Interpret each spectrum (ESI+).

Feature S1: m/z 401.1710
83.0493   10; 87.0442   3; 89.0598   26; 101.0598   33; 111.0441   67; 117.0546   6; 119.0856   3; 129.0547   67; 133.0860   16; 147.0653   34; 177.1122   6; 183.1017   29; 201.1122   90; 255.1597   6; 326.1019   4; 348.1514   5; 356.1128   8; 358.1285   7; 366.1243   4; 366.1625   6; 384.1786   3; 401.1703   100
Ion formula probably C21H25N2O6+. Confidence 0.66. RT = 5.2 min

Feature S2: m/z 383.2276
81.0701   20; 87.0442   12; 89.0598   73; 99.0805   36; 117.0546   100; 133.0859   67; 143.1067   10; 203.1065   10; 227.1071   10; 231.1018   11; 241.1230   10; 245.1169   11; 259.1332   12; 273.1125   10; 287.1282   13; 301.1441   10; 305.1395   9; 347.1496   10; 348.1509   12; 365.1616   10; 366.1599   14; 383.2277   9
Small ions: 133.0859 C6H13O3+, 117.0546 C5H9O3+, 99.0805 C6H11O+, 89.0598 C4H9O2+, 81.0701 C6H9+. Commonly read as 133.0859 (polyethylene glycol unit), 89.0598 (polyethylene glycol unit), though other structures fit. Tentative formulas, best first: C17H35O9+ (score 0.40, explains 54%). RT = 5.5 min

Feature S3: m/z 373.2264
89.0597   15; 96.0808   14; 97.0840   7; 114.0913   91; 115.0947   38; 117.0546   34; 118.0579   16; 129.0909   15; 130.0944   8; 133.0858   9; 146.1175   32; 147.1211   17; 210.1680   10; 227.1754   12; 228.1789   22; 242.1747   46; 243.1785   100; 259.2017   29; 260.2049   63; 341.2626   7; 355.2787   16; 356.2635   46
Ion formula probably C15H34NO9+. The selected precursor is its M+1 isotope peak. RT = 4.2 min

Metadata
Source given for the study: environmental samples
Instrument: Q Exactive
Study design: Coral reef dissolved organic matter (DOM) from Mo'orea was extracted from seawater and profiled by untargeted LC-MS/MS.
Method: Q Exactive LC-MS/MS, PPL extract
Setting: coral reef, Mo'orea
Material: seawater DOM (PPL extract)
Title: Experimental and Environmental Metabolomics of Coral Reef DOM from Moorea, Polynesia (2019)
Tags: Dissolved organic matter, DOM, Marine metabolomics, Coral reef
